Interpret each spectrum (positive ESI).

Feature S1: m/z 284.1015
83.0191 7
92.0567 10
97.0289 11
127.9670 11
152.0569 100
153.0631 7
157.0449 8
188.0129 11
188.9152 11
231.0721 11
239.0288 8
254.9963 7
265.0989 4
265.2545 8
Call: Ion formula probably C10H14N5O5+. This scan alone may not settle the call. Confidence 0.86. tR 46 s.

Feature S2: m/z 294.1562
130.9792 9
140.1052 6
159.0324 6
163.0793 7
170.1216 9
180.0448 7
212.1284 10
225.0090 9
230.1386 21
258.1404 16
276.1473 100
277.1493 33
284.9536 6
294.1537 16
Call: Precursor loses H2O to 276.1473. Ion formula probably C12H24NO7+. tR 50 s.

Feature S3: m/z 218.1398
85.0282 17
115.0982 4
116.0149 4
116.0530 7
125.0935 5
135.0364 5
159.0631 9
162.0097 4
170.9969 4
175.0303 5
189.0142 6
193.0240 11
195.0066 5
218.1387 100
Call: Composition C10H20NO4+; not identified further. This scan alone may not settle the call. tR 51 s.

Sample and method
Organism or sample type: Mus musculus
Instrument: Bruker impact HD (Q-TOF)
Preparation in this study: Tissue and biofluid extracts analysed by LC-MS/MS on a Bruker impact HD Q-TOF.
Treatment: saline (vehicle control)
Time: embryonic day 17.5
Material: fetal liver
Study: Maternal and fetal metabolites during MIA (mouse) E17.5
Tags: Microbiome, pregnancy, fetomaternal
